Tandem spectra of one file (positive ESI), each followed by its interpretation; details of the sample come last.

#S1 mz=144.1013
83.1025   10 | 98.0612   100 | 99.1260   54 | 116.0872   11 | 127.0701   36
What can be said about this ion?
Best ion formula, uncertain: C7H14NO2+. A better scan would help confirm this. Much of the strong signal is not assigned to this ion. RT = 121 s

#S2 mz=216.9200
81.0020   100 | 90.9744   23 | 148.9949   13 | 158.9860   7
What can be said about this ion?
Likely inorganic or metal-containing ion. A better scan would help confirm this. RT = 108 s

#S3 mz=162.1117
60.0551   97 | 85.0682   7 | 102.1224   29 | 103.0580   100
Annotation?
Best ion formula, uncertain: C7H16NO3+. A better scan would help confirm this. Much of the strong signal is not assigned to this ion. RT = 115 s

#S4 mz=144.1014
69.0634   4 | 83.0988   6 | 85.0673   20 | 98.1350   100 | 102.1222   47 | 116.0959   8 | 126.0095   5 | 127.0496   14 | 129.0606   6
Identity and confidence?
Best ion formula, uncertain: C7H14NO2+. A better scan would help confirm this. Much of the strong signal is not assigned to this ion. RT = 119 s

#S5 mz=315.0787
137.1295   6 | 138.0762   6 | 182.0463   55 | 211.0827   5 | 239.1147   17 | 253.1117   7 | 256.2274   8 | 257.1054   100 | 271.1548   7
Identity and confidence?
Best ion formula, uncertain: C10H16N2NaO8+. A better scan would help confirm this. Much of the strong signal is not assigned to this ion. RT = 114 s

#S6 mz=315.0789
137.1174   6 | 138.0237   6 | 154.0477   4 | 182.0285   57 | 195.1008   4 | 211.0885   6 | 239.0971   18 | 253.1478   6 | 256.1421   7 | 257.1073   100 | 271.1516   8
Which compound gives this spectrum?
Best ion formula, uncertain: C10H16N2NaO8+. A better scan would help confirm this. Much of the strong signal is not assigned to this ion. RT = 116 s

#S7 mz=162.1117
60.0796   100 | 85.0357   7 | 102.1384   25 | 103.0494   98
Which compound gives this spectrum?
Best ion formula, uncertain: C7H16NO3+. A better scan would help confirm this. Much of the strong signal is not assigned to this ion. RT = 116 s

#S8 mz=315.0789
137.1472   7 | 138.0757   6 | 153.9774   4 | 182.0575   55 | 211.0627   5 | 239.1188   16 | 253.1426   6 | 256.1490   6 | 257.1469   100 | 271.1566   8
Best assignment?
Best ion formula, uncertain: C10H16N2NaO8+. A better scan would help confirm this. Much of the strong signal is not assigned to this ion. RT = 115 s

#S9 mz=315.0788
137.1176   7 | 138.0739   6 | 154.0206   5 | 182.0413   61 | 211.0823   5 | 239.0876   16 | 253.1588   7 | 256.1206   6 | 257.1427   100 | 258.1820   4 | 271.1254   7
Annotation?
Best ion formula, uncertain: C10H16N2NaO8+. A better scan would help confirm this. Much of the strong signal is not assigned to this ion. RT = 117 s

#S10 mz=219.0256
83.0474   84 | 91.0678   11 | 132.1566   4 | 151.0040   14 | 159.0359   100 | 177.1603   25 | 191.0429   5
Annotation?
Likely inorganic or metal-containing ion. A better scan would help confirm this. RT = 112 s

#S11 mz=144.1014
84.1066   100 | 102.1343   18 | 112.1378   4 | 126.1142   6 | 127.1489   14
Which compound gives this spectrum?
Best ion formula, uncertain: C7H14NO2+. Much of the strong signal is not assigned to this ion. RT = 120 s

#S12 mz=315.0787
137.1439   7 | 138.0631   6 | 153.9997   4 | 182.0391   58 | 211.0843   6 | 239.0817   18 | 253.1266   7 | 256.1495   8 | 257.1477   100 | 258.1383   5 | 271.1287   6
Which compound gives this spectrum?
Best ion formula, uncertain: C10H16N2NaO8+. A better scan would help confirm this. Much of the strong signal is not assigned to this ion. RT = 123 s

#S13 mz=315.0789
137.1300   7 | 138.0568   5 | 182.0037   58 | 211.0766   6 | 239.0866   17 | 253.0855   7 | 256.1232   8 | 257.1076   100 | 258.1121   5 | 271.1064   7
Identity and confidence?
Best ion formula, uncertain: C10H16N2NaO8+. A better scan would help confirm this. Much of the strong signal is not assigned to this ion. RT = 121 s

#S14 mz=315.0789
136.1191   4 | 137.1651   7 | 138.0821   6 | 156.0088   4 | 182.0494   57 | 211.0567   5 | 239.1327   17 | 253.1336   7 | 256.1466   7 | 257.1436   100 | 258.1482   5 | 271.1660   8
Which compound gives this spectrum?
Composition C10H16N2NaO8+; not identified further. A better scan would help confirm this. Much of the strong signal is not assigned to this ion. RT = 123 s

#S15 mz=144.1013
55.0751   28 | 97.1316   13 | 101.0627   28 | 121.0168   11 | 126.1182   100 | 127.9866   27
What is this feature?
Best ion formula, uncertain: C7H14NO2+. A better scan would help confirm this. Much of the strong signal is not assigned to this ion. RT = 123 s

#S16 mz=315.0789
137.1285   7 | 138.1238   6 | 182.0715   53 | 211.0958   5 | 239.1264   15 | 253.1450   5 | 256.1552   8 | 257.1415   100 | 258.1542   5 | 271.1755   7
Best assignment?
Composition C10H16N2NaO8+; not identified further. A better scan would help confirm this. Much of the strong signal is not assigned to this ion. RT = 120 s

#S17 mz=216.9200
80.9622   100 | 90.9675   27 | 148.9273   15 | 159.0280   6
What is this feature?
Likely inorganic or metal-containing ion. RT = 109 s

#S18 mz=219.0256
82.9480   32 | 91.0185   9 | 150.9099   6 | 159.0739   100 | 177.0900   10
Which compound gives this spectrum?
Likely inorganic or metal-containing ion. A better scan would help confirm this. RT = 110 s

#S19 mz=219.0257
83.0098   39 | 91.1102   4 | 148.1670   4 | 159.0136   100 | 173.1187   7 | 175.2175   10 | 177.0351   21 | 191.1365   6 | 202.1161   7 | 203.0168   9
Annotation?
Likely inorganic or metal-containing ion. A better scan would help confirm this. RT = 114 s

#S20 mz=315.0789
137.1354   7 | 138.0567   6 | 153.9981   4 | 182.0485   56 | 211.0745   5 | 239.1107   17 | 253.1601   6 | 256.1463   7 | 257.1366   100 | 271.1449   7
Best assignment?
Composition C10H16N2NaO8+; not identified further. A better scan would help confirm this. Much of the strong signal is not assigned to this ion. RT = 118 s

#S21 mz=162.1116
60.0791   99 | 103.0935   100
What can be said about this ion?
Best ion formula, uncertain: C7H16NO3+. A better scan would help confirm this. Much of the strong signal is not assigned to this ion. RT = 117 s

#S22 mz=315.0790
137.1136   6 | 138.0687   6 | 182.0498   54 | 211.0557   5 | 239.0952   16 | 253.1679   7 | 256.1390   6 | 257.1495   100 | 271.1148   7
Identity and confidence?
Composition C10H16N2NaO8+; not identified further. A better scan would help confirm this. Much of the strong signal is not assigned to this ion. RT = 118 s

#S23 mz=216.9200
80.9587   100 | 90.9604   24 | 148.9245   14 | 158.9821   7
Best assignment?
Likely inorganic or metal-containing ion. RT = 107 s

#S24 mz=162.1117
85.0664   7 (C5H9O+ loss of C2H7NO2) | 102.1170   28 | 103.0746   100 (C5H11O2+ loss of C2H5NO)
Annotation?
Composition C7H16NO3+; not identified further. A better scan would help confirm this. RT = 114 s

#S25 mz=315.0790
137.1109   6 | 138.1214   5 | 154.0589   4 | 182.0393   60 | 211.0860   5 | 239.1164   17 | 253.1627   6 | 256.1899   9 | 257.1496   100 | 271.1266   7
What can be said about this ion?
Best ion formula, uncertain: C10H16N2NaO8+. A better scan would help confirm this. Much of the strong signal is not assigned to this ion. RT = 119 s

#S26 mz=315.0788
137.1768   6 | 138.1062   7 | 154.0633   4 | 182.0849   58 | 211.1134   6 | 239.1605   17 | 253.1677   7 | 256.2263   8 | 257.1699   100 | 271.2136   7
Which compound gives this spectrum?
Best ion formula, uncertain: C10H16N2NaO8+. A better scan would help confirm this. Much of the strong signal is not assigned to this ion. RT = 115 s

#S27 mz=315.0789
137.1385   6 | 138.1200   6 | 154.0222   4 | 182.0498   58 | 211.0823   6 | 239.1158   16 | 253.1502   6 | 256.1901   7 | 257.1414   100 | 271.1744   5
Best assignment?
Composition C10H16N2NaO8+; not identified further. A better scan would help confirm this. Much of the strong signal is not assigned to this ion. RT = 122 s

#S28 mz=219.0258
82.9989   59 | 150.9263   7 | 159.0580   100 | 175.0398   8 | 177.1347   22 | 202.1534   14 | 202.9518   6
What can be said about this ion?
Likely inorganic or metal-containing ion. A better scan would help confirm this. RT = 113 s

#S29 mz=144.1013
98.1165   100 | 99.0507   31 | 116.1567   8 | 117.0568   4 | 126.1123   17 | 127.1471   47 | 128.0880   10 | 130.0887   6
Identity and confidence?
Best ion formula, uncertain: C7H14NO2+. A better scan would help confirm this. Much of the strong signal is not assigned to this ion. RT = 122 s

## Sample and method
Organism: Homo sapiens
Mass spectrometer: LTQ Orbitrap Velos (Thermo Scientific)
Study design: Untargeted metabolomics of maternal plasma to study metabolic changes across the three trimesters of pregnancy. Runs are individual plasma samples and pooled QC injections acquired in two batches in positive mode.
Sample metadata: material: maternal plasma
Title: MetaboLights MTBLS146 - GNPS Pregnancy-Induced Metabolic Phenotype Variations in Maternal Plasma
Tags: Homo sapiens
Accession: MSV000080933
